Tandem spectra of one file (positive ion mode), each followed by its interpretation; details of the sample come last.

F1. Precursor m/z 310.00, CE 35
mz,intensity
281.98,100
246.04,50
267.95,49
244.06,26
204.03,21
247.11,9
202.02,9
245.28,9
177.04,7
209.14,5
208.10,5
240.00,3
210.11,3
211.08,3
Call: Likely inorganic or metal-containing ion. A better scan would help confirm this. Retention time: 4.6 min.

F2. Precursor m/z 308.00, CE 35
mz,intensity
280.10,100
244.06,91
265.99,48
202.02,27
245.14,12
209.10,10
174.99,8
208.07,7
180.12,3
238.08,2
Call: Likely inorganic or metal-containing ion. A better scan would help confirm this. Retention time: 4.6 min.

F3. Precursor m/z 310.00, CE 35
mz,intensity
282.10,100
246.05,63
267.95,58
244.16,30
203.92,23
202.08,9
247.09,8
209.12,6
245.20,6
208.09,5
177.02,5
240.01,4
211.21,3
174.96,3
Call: Likely inorganic or metal-containing ion. A better scan would help confirm this. Retention time: 4.6 min.

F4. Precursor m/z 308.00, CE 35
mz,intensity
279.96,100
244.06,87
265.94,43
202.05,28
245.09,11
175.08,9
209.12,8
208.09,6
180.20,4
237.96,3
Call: Likely inorganic or metal-containing ion. A better scan would help confirm this. Retention time: 4.7 min.

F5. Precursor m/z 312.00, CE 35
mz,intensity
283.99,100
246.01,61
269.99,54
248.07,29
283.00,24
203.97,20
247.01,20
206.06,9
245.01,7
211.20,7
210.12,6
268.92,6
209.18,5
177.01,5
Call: Likely inorganic or metal-containing ion. A better scan would help confirm this. Retention time: 4.7 min.

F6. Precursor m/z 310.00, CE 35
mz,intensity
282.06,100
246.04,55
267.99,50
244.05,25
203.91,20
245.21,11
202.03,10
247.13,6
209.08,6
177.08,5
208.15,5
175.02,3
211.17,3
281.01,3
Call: Likely inorganic or metal-containing ion. A better scan would help confirm this. Retention time: 4.7 min.

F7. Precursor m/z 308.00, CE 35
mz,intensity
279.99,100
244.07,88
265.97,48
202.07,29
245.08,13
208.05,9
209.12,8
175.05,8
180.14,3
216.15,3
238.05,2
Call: Likely inorganic or metal-containing ion. A better scan would help confirm this. Retention time: 4.7 min.

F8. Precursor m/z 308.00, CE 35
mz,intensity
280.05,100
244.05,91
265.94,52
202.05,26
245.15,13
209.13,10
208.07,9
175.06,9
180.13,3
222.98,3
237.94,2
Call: Likely inorganic or metal-containing ion. A better scan would help confirm this. Retention time: 4.7 min.

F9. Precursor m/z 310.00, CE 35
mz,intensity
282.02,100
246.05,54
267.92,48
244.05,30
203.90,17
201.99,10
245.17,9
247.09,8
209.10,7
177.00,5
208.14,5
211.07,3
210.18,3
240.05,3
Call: Likely inorganic or metal-containing ion. A better scan would help confirm this. Retention time: 4.7 min.

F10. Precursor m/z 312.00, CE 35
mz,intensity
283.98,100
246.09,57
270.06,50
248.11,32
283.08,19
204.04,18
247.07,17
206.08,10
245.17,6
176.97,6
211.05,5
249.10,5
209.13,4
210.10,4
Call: Likely inorganic or metal-containing ion. A better scan would help confirm this. Retention time: 4.7 min.

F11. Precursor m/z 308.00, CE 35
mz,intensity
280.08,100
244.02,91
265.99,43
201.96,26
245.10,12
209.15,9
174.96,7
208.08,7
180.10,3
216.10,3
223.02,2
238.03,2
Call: Likely inorganic or metal-containing ion. A better scan would help confirm this. Retention time: 4.7 min.

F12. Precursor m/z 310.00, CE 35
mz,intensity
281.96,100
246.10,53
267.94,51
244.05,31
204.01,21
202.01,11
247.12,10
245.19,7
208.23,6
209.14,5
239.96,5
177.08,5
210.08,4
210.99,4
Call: Likely inorganic or metal-containing ion. A better scan would help confirm this. Retention time: 4.7 min.

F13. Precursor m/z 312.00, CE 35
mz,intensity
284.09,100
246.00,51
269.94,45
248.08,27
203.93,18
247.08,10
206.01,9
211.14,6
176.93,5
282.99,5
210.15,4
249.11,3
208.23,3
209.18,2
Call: Likely inorganic or metal-containing ion. A better scan would help confirm this. Retention time: 4.7 min.

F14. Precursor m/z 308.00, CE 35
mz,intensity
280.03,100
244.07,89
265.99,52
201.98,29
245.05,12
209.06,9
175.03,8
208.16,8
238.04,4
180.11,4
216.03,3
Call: Likely inorganic or metal-containing ion. A better scan would help confirm this. Retention time: 4.8 min.

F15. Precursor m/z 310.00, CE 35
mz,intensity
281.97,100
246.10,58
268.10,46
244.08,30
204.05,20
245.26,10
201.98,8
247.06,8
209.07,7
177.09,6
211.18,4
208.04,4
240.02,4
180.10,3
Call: Likely inorganic or metal-containing ion. A better scan would help confirm this. Retention time: 4.8 min.

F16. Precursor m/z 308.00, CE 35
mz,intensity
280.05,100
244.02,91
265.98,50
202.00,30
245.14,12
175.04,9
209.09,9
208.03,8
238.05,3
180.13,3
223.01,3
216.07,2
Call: Likely inorganic or metal-containing ion. A better scan would help confirm this. Retention time: 4.8 min.

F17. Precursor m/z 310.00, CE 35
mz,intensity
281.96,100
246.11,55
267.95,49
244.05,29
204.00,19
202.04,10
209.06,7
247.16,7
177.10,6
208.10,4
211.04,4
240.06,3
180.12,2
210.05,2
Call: Likely inorganic or metal-containing ion. A better scan would help confirm this. Retention time: 4.8 min.

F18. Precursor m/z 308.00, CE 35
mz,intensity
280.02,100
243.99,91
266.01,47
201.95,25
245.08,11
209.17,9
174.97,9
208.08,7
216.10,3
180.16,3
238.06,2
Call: Likely inorganic or metal-containing ion. A better scan would help confirm this. Retention time: 4.8 min.

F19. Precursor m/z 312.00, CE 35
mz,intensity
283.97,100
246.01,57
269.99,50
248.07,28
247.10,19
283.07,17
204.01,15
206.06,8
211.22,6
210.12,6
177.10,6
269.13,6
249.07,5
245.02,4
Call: Likely inorganic or metal-containing ion. A better scan would help confirm this. Retention time: 4.8 min.

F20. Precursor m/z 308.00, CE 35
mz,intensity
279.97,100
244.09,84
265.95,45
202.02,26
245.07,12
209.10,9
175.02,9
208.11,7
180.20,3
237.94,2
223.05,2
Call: Likely inorganic or metal-containing ion. A better scan would help confirm this. Retention time: 4.8 min.

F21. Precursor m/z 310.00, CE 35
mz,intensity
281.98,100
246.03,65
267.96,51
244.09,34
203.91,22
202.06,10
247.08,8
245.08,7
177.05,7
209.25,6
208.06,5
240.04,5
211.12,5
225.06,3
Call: Likely inorganic or metal-containing ion. A better scan would help confirm this. Retention time: 4.8 min.

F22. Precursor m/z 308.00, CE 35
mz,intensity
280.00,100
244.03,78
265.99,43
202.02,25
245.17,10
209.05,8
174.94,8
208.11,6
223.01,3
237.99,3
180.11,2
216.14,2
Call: Likely inorganic or metal-containing ion. A better scan would help confirm this. Retention time: 4.9 min.

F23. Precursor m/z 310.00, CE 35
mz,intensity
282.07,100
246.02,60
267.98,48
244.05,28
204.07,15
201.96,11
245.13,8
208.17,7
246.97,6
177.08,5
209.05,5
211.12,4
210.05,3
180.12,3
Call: Likely inorganic or metal-containing ion. A better scan would help confirm this. Retention time: 4.9 min.

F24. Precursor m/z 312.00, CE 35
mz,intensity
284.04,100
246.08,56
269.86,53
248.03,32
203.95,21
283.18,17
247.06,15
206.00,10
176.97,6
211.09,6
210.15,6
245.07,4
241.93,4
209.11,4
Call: Likely inorganic or metal-containing ion. A better scan would help confirm this. Retention time: 4.9 min.

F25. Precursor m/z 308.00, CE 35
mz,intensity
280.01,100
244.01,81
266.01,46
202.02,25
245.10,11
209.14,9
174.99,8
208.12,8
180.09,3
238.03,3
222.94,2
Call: Likely inorganic or metal-containing ion. A better scan would help confirm this. Retention time: 4.9 min.

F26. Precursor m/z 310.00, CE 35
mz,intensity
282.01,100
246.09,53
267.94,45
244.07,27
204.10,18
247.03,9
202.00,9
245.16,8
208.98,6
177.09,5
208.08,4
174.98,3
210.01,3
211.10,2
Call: Likely inorganic or metal-containing ion. A better scan would help confirm this. Retention time: 4.9 min.

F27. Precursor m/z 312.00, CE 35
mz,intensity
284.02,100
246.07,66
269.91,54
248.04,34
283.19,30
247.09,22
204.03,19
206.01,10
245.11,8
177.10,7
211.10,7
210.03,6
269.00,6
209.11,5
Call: Likely inorganic or metal-containing ion. A better scan would help confirm this. Retention time: 4.9 min.

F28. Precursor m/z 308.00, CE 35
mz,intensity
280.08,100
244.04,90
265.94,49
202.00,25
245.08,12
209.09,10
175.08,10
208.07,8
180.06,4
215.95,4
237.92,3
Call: Likely inorganic or metal-containing ion. A better scan would help confirm this. Retention time: 4.9 min.

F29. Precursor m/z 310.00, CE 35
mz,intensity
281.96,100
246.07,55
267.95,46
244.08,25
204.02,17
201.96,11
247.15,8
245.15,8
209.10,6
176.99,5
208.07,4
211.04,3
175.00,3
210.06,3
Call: Likely inorganic or metal-containing ion. A better scan would help confirm this. Retention time: 4.9 min.

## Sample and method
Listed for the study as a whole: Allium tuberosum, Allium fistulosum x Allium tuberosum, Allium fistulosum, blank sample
Instrument: LTQ-FT (Thermo Fisher Scientific)
Sample metadata: organism: Allium tuberosum; cultivar: Kinumidori; tissue: leaf
Dataset: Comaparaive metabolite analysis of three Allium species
